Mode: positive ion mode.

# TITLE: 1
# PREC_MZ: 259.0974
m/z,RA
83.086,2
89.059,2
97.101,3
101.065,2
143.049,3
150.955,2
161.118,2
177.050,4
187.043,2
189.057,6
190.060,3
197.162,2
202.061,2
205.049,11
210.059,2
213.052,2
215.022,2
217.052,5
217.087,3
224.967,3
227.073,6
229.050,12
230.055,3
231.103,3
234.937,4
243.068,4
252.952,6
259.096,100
Best ion formula, uncertain: C15H15O4+. Elutes at 602 s.

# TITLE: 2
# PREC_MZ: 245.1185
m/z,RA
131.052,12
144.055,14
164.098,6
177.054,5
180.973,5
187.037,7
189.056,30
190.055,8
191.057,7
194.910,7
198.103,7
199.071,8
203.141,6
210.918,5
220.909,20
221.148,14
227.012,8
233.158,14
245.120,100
Neutral losses: C4H8 to 189.056, C5H8 to 177.054. Elutes at 602 s.

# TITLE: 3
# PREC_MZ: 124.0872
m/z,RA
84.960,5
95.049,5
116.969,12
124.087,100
Best ion formula, uncertain: C6H10N3+. This scan alone may not settle the call. Elutes at 610 s.

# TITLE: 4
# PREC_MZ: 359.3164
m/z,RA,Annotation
85.100,26,C6H13+
95.077,22,
101.074,12,
105.029,9,
109.103,21,
110.104,9,
111.118,15,C8H15+
123.117,10,C9H15+
163.086,9,
174.050,12,
187.989,8,
260.918,10,
264.875,8,
267.267,84,C18H35O+ (C3H8O3 lost)
268.275,11,
269.923,11,
272.943,10,
285.284,15,
289.898,10,
300.020,9,
313.881,7,
315.936,7,
316.940,7,
317.167,9,
321.055,7,
340.677,12,
341.304,100,C21H41O3+ (H2O lost)
342.298,13,
Ion C21H43O4+, likely [M+H]+ of C21H42O4; structure open. Likely class: Glycerolipids. Elutes at 610 s.

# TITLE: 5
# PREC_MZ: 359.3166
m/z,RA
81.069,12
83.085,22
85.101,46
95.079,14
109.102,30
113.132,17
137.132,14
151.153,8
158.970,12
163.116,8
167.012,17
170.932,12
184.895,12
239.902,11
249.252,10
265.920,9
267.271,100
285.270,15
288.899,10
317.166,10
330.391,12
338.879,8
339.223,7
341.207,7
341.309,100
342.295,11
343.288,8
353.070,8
Ion C21H43O4+, likely [M+H]+ of C21H42O4; structure open. Elutes at 611 s.

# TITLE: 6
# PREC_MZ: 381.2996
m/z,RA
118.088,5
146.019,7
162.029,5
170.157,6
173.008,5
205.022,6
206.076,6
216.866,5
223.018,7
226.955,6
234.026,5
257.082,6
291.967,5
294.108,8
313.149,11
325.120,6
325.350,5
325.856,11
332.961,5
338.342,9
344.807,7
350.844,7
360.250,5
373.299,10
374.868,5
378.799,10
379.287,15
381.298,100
Best ion formula, uncertain: C23H41O4+. This scan alone may not settle the call. Elutes at 611 s.

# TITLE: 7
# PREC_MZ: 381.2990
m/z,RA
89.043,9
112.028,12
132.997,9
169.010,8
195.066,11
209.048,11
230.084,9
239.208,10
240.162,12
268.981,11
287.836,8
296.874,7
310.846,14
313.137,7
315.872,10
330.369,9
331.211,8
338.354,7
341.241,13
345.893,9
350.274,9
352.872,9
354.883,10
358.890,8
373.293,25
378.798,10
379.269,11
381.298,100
Best ion formula, uncertain: C23H41O4+. This scan alone may not settle the call. Much of the strong signal is not assigned to this ion. Elutes at 612 s.

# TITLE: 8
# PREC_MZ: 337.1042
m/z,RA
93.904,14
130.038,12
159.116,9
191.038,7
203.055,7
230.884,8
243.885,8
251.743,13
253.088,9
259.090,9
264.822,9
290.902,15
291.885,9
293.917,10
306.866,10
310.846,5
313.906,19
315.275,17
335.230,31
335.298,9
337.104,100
Best ion formula, uncertain: C18H18NaO5+. This scan alone may not settle the call. Elutes at 613 s.

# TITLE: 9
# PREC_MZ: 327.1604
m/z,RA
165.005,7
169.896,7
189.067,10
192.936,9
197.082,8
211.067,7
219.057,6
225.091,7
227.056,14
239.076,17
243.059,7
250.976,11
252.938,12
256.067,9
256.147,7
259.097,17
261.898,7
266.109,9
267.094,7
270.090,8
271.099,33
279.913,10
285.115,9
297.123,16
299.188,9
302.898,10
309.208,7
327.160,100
Best ion formula, uncertain: C20H23O4+. This scan alone may not settle the call. Elutes at 615 s.

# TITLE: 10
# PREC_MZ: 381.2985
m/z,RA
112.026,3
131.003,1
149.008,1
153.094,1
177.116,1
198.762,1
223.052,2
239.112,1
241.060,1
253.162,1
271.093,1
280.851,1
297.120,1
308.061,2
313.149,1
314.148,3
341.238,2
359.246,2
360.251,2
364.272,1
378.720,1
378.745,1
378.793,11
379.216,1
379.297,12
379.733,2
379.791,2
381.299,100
Best ion formula, uncertain: C23H41O4+. This scan alone may not settle the call. Elutes at 618 s.

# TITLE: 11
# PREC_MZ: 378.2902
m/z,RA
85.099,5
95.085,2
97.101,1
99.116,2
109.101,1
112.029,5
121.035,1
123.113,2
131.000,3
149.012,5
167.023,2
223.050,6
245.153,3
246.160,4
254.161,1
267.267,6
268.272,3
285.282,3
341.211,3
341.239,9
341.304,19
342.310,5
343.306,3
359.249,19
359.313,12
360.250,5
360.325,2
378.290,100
Low-mass fragments fit 109.101 C8H13+, 99.116 C7H15+, 97.101 C7H13+. Elutes at 618 s.

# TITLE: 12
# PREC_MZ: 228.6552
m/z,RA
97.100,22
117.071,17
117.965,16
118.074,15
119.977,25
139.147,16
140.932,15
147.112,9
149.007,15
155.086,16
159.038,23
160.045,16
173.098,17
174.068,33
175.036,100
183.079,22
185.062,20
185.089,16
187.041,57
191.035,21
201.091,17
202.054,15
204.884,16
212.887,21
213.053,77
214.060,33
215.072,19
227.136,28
Unknown. Elutes at 618 s.

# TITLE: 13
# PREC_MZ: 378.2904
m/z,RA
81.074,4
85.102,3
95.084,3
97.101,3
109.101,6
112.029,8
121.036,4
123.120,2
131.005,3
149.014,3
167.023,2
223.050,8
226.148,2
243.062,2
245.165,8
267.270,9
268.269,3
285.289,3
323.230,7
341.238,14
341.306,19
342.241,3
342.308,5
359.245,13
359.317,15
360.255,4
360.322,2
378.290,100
Low-mass fragments fit 97.101 C7H13+, 85.102 C6H13+. Elutes at 620 s.

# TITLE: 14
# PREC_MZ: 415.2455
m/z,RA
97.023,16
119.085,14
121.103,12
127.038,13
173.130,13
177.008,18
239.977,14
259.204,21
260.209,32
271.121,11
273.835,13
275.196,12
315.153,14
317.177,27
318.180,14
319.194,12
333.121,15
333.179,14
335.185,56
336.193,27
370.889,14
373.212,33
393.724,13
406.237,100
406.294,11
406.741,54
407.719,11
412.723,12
Low-mass fragments fit 119.085 C9H11+. Elutes at 625 s.

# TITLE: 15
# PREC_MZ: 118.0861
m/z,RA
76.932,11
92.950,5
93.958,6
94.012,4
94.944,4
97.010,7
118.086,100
Best ion formula, uncertain: C5H12NO2+. This scan alone may not settle the call. Elutes at 627 s.

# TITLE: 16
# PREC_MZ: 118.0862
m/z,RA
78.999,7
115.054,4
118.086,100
Best ion formula, uncertain: C5H12NO2+. This scan alone may not settle the call. Elutes at 628 s.

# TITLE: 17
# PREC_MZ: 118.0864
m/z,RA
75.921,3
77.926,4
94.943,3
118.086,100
Best ion formula, uncertain: C5H12NO2+. Elutes at 628 s.

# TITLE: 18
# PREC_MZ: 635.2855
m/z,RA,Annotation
90.982,4,
168.082,5,C12H10N+
197.081,5,
330.869,4,
399.933,4,
405.204,4,
414.241,4,
418.506,4,
420.248,4,
459.191,4,
463.215,4,
469.188,4,
474.208,5,C32H28NO3+ (C5H11N3O3 lost)
475.210,7,
487.213,5,
492.759,4,
503.592,4,
531.244,4,C31H35N2O6+ (C6H4N2 lost)
535.273,4,C33H35N4O3+ (C4H4O3 lost)
545.159,4,
547.222,6,C34H31N2O5+ (C3H8N2O lost)
547.262,6,C35H35N2O4+ (C2H4N2O2 lost)
561.251,4,C34H33N4O4+ (C3H6O2 lost)
575.268,57,C35H35N4O4+ (C2H4O2 lost)
576.273,15,
607.347,4,
620.414,4,
635.290,100,C37H39N4O6+ (precursor)
Ion C37H39N4O6+, likely [M+H]+ of C37H38N4O6; structure open. This scan alone may not settle the call. Elutes at 633 s.

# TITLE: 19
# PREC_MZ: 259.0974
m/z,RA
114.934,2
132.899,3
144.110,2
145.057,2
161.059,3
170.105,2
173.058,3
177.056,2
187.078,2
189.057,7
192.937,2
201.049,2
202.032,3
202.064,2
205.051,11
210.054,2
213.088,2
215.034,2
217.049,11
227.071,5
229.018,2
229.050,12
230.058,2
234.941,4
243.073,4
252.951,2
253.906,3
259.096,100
Composition C15H15O4+; not identified further. Elutes at 639 s.

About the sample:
Source: Citrus sinensis
Mass spectrometer: maXis 4G
Preparation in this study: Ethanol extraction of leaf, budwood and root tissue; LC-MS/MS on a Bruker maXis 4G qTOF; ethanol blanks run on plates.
Setting: orchard grove
Disease rating: 2.5
Material: Leaf
Health: Survivor
Extract: ethanol
Genotype: rootstock Sour Orange
Strain: Parson Brown scion
Study: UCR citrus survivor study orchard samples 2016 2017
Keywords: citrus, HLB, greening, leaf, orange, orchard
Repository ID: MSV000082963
